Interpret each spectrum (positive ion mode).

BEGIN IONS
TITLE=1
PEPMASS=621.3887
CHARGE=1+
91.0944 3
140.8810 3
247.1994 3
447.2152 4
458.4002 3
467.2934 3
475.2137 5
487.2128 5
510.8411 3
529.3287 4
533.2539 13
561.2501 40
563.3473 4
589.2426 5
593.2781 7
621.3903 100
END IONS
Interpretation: The ion is C40H54NaO4+. Another ion of the same compound would help confirm this. RT = 7.6 min

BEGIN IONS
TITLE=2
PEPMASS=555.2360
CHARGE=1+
84.9259 4
89.0210 5
403.9773 5
507.4305 4
511.2444 5
537.2249 39 C33H30N4NaO2+ (H2O lost)
544.5923 5
555.2366 100 precursor
END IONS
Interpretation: C33H32N4NaO3+; most likely C33H32N4O3 as [M+Na]+. No structure assigned. Class: Tetrapyrroles and derivatives. Another ion of the same compound would help confirm this. RT = 7.7 min

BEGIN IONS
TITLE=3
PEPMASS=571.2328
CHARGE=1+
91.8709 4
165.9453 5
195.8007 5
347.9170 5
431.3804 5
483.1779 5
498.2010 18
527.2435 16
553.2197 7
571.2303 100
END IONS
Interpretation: Losses from the precursor: CO2 to 527.2435. Ranked ion formulas (unconfirmed): C26H39N2O10S+ (55% of fragment height). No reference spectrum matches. RT = 7.8 min

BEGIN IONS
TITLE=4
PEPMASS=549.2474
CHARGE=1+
91.8642 2
97.0285 2 C5H5O2+
194.9986 2
202.1891 2
448.2246 6
460.2320 2
476.2200 12
477.2635 24 C31H33N4O+ (C2O3 lost)
488.2179 2
503.2444 27 C32H31N4O2+ (CH2O2 lost)
504.2500 4
505.2601 14 C32H33N4O2+ (CO2 lost)
521.2553 19 C32H33N4O3+ (CO lost)
549.2489 100 precursor
END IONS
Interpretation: Ion formula probably C33H33N4O4+. RT = 7.8 min.
Structure candidates for C33H32N4O4 [M+H]+, most likely first: C=Cc1c(C)c2cc3nc4c5c6[nH]c(cc7nc(cc1[nH]2)C(C)=C7CC)c(C)c6C(=O)OC5(O)C(=O)CCC4C3C, p=0.09; C=CC1=C(C)c2cc3[nH]c(c4c5[nH]c(cc6nc(cc1n2)C(C)=C6CC)c(C)c5C(=O)OC4=O)C(CCC=O)C3C (in silico), p=0.05; not listed, p=0.86

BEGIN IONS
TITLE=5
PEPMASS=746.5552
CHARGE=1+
84.0444 100 C4H6NO+
98.0599 15 C5H8NO+
102.0549 15 C4H8NO2+
103.0501 22
114.0548 16 C5H8NO2+
126.0549 12 C6H8NO2+
149.0558 40
170.0444 13 C7H8NO4+
184.0731 11 C9H12O4+•
215.0659 12
234.2211 13 C16H28N+
276.2322 14 C18H30NO+
294.2426 49 C18H32NO2+
312.2538 46 C18H34NO3+
330.2616 24
580.4932 27 C35H66NO5+ (C9H10O3 lost)
598.5002 24 C42H64NO+ (C2H12O7 lost)
728.5435 44 C44H74NO7+ (H2O lost)
END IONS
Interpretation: Ion formula probably C44H76NO8+. RT = 8.3 min

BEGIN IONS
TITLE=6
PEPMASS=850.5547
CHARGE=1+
84.0347 3
86.0964 20 C5H12N+
91.8662 5
154.0746 4
155.0092 3
347.2202 5
387.2495 4
406.1214 5
605.2858 4
625.1561 4
667.4913 100
791.4869 17
END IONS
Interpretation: Ion formula probably C45H82NNaO10P+. RT = 8.5 min

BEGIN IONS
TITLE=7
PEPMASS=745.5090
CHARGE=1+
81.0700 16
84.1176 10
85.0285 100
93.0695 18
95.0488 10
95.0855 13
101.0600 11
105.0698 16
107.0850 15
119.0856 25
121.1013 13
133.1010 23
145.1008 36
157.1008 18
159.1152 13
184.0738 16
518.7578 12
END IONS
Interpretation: Ranked ion formulas (unconfirmed): C40H73O12+ (81% of fragment height). The first would be C40H72O12 as [M+H]+. Under C40H73O12+: fragment formulas: 157.1008 C12H13+, 145.1008 C11H13+, 133.1010 C10H13+, 121.1013 C9H13+, 119.0856 C9H11+, 107.0850 C8H11+, 105.0698 C8H9+, 101.0600 C5H9O2+, 95.0855 C7H11+, 95.0488 C6H7O+, 93.0695 C7H9+, 85.0285 C4H5O2+, 81.0700 C6H9+. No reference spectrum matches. RT = 8.5 min

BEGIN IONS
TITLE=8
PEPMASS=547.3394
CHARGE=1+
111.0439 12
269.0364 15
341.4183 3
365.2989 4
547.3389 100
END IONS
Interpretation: Ion formula probably C33H48NaO5+. Another ion of the same compound would help confirm this. RT = 8.6 min

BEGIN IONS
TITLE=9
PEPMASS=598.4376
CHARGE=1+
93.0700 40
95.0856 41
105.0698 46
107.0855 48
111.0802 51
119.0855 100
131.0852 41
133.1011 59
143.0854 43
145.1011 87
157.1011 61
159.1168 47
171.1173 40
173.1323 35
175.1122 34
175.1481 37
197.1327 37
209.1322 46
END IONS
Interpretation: Low-mass fragments fit 173.1323 C13H17+, 171.1173 C13H15+, 159.1168 C12H15+, 157.1011 C12H13+, 145.1011 C11H13+, 143.0854 C11H11+, 133.1011 C10H13+, 131.0852 C10H11+, 119.0855 C9H11+, 111.0802 C7H11O+, 107.0855 C8H11+, 105.0698 C8H9+, 95.0856 C7H11+, 93.0700 C7H9+. Ranked ion formulas (unconfirmed): C37H61NO3P+ (100% of fragment height). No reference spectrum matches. RT = 9.2 min

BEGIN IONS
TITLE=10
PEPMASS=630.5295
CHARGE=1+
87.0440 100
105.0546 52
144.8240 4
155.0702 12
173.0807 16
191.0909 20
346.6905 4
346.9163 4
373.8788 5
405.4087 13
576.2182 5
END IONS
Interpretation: Ranked ion formulas (unconfirmed): C36H72NO7+ (76% of fragment height). Under C36H72NO7+: fragment formulas: 405.4087 C28H53O+, 191.0909 C8H15O5+, 173.0807 C8H13O4+, 155.0702 C8H11O3+, 105.0546 C4H9O3+, 87.0440 C4H7O2+. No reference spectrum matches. RT = 10.7 min

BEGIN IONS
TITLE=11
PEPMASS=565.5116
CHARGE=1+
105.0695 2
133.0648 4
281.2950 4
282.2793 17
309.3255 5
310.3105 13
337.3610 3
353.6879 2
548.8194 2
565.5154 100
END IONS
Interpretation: Low-mass fragments fit 105.0695 C8H9+. Ranked ion formulas (unconfirmed): C35H69N2OS+ (77% of fragment height). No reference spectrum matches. RT = 11.3 min

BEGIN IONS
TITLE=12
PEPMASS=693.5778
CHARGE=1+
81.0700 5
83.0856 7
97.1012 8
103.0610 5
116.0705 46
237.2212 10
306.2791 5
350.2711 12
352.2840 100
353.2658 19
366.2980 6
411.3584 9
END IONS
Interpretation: Low-mass fragments fit 116.0705 C5H10NO2+, 97.1012 C7H13+, 83.0856 C6H11+, 81.0700 C6H9+. No confident formula. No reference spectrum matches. RT = 12.3 min

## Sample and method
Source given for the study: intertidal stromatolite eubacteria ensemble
Mass spectrometer: Q Exactive
Preparation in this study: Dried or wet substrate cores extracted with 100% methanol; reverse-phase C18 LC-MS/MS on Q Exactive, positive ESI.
This injection: core depth: middle; material: stromatolite substrate core; setting: Middle of pool; extract: methanol (100%); method: C18 reverse phase, positive ESI, Q Exactive; time: day 2
Dataset: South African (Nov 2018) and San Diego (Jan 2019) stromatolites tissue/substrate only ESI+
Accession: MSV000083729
